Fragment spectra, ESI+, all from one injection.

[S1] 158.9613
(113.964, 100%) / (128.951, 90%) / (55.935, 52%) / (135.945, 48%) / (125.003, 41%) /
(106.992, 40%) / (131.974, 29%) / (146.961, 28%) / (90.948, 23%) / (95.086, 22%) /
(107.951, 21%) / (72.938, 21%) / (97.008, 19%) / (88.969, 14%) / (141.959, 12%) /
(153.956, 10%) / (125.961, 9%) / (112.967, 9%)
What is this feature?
Likely inorganic or metal-containing ion. RT = 116 s

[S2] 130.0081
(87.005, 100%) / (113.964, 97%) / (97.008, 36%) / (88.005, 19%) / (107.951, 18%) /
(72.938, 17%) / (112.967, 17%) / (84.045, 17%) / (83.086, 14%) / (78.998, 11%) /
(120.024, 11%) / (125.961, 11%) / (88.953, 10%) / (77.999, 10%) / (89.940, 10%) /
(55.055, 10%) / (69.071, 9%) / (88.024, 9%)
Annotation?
Unassigned. RT = 116 s

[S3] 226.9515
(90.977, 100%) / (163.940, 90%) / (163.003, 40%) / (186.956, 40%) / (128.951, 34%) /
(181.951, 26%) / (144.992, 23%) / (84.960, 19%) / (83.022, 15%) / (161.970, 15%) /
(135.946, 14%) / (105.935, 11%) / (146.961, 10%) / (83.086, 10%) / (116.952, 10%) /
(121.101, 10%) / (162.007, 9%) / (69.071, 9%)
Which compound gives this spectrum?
Likely inorganic or metal-containing ion. RT = 117 s

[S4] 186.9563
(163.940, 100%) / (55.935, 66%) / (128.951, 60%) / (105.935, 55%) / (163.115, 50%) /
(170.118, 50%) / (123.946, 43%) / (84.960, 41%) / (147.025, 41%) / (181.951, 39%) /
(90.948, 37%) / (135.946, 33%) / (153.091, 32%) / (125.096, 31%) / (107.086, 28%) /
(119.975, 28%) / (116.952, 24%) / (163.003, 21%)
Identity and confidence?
Likely inorganic or metal-containing ion. RT = 118 s

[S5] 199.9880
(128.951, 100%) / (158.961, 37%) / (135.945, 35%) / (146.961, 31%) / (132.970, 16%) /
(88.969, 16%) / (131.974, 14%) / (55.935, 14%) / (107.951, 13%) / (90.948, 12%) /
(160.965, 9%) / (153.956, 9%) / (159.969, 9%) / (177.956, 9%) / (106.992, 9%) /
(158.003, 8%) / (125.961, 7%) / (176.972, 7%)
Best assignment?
Likely inorganic or metal-containing ion. RT = 119 s

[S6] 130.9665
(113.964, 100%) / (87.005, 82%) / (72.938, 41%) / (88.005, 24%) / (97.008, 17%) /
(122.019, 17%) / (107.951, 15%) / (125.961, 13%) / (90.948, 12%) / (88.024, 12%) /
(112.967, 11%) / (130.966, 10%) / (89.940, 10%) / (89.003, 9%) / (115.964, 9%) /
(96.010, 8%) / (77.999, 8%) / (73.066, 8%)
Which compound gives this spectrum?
Probably not a sample metabolite as such: iron adduct ion, FeC2H5NO2+. A better scan would help confirm this. RT = 119 s

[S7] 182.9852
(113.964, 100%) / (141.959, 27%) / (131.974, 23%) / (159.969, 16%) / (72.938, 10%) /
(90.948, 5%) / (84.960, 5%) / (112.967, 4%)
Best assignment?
Likely inorganic or metal-containing ion. RT = 119 s

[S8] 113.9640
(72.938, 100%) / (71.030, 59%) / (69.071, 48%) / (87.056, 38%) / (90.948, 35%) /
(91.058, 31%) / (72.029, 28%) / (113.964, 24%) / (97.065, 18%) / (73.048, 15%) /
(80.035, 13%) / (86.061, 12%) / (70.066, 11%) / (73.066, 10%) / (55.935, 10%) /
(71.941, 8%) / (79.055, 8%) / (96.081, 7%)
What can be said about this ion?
Probably not a sample metabolite as such: iron adduct ion, FeC2H4NO+. RT = 121 s

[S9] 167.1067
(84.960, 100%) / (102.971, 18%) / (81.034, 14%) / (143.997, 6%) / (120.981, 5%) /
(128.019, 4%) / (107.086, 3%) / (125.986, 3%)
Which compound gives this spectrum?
Ion formula probably C10H15O2+. Some main peaks are unassigned, so the spectrum may be mixed. RT = 122 s

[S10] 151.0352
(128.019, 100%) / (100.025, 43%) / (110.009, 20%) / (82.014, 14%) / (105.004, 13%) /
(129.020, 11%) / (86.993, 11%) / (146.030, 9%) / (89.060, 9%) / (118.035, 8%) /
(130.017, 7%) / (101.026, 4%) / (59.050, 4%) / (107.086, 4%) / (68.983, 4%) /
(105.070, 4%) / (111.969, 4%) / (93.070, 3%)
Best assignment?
Probably not a sample metabolite as such: magnesium adduct ion, MgC5H7N2O2+. RT = 122 s

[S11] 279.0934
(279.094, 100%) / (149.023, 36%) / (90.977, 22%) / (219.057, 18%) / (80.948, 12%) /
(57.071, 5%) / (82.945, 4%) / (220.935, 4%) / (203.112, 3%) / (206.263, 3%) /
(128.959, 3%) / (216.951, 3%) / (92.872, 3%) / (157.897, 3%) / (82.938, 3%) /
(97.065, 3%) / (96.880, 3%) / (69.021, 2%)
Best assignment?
Ion formula probably C18H16OP+. RT = 122 s

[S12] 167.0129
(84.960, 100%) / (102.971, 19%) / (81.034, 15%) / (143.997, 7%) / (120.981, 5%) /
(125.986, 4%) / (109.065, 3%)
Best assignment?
Likely inorganic or metal-containing ion. RT = 122 s

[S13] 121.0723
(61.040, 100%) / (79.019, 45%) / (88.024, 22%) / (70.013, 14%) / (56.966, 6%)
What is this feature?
Ion formula probably C2H9N4O2+. RT = 124 s

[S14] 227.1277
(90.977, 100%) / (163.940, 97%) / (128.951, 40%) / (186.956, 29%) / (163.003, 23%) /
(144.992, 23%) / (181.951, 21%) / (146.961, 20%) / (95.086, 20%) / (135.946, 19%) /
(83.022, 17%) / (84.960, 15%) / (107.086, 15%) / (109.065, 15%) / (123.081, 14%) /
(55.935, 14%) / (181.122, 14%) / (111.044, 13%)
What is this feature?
Ion formula probably C12H19O4+. Some main peaks are unassigned, so the spectrum may be mixed. RT = 124 s

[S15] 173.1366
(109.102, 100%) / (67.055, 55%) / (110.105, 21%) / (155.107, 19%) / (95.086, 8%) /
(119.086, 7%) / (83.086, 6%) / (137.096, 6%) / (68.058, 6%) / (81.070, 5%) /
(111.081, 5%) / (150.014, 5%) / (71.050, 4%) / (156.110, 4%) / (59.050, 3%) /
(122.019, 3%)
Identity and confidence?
Likely formula C9H14O2 ([M+NH4]+, ion C9H18NO2+). The selected precursor is its M+1 isotope peak. RT = 125 s

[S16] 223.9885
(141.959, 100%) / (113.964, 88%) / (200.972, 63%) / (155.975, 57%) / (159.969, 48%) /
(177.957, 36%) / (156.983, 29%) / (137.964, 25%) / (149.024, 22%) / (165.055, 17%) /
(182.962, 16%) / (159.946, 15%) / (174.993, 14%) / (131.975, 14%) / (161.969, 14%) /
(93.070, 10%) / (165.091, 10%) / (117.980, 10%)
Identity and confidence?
Likely inorganic or metal-containing ion. RT = 126 s

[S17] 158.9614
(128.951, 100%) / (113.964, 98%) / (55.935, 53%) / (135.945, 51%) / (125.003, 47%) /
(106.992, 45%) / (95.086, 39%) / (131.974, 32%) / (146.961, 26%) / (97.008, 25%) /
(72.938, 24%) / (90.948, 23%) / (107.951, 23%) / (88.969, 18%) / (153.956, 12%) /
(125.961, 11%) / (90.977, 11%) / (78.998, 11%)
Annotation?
Likely inorganic or metal-containing ion. RT = 127 s

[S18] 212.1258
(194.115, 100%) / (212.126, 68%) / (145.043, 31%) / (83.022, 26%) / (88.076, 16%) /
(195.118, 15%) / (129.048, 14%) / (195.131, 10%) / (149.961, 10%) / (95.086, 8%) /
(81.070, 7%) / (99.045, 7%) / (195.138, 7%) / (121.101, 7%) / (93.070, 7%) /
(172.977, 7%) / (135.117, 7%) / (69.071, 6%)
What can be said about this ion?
Ion formula probably C9H19NNaO3+. This ion alone may not settle the call. RT = 127 s.
Peak assignments: 212.126 C9H19NNaO3+ (precursor); 194.115 C9H17NNaO2+ (H2O lost); 121.101 C9H13+ (H6NNaO3 lost); 99.045 C5H7O2+; 95.086 C7H11+; 93.070 C7H9+; 88.076 C4H10NO+; 81.070 C6H9+; 69.071 C5H9+

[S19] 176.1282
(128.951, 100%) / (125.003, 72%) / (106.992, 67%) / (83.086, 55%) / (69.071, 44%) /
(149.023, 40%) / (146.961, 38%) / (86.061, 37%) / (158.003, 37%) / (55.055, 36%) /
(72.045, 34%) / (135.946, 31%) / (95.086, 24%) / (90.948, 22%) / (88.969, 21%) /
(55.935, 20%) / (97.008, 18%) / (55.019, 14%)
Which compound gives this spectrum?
Ion formula probably C8H18NO3+. Some main peaks are unassigned, so the spectrum may be mixed. RT = 128 s

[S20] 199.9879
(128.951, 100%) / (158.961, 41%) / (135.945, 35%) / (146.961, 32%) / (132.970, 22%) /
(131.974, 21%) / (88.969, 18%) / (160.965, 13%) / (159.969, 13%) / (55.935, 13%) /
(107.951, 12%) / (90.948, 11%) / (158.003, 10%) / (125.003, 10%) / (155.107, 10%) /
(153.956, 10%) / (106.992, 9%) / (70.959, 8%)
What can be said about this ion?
Likely inorganic or metal-containing ion. RT = 129 s

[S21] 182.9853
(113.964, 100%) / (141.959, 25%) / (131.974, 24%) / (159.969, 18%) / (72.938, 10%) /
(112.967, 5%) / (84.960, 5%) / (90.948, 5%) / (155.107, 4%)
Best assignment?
Likely inorganic or metal-containing ion. RT = 129 s

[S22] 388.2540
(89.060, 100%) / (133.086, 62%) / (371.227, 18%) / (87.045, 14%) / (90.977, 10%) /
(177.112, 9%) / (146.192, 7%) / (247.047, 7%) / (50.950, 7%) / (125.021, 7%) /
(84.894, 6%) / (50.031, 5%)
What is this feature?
[M+NH4]+ of C16H34O9, probably Octaethylene glycol, OCCOCCOCCOCCOCCOCCOCCOCCO. RT = 129 s.
Chance of each structure for C16H34O9 [M+NH4]+: Octaethylene glycol, OCCOCCOCCOCCOCCOCCOCCOCCO (88%); none of these (12%)
Peak assignments: 177.112 C8H17O4+ (piece *CCOCCOCCOCCO); 133.086 C6H13O3+ (piece *CCOCCOCCO); 89.060 C4H9O2+ (piece *CCOCCO); 87.045 C4H7O2+

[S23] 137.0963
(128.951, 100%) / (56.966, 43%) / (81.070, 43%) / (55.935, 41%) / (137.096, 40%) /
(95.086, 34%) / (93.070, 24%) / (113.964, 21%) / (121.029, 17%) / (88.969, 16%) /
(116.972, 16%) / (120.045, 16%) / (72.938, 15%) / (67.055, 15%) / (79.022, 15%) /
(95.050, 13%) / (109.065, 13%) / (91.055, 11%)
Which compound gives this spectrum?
Likely formula C9H12O ([M+H]+, ion C9H13O+). Some main peaks are unassigned, so the spectrum may be mixed. RT = 130 s

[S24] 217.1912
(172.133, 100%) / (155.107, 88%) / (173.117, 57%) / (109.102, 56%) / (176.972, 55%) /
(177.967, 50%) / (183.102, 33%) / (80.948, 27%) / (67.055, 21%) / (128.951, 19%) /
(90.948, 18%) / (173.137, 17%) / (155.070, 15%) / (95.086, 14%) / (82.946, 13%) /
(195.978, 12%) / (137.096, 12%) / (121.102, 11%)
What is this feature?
Ion formula probably C11H25N2O2+. This ion alone may not settle the call. Some main peaks are unassigned, so the spectrum may be mixed. RT = 131 s

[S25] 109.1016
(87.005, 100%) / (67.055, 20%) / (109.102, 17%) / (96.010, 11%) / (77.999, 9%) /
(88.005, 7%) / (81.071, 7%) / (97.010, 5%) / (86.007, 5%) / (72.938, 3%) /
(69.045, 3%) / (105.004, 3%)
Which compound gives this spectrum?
Composition C8H13+; not identified further. A better scan would help confirm this. Some main peaks are unassigned, so the spectrum may be mixed. RT = 131 s

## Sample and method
Instrument: Q Exactive
Study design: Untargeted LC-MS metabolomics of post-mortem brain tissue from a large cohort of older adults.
Run type: blank
Project: ROSMAP - U19-600 LCMS Metabolomics Sample Cohort
Keywords: brain
Accession: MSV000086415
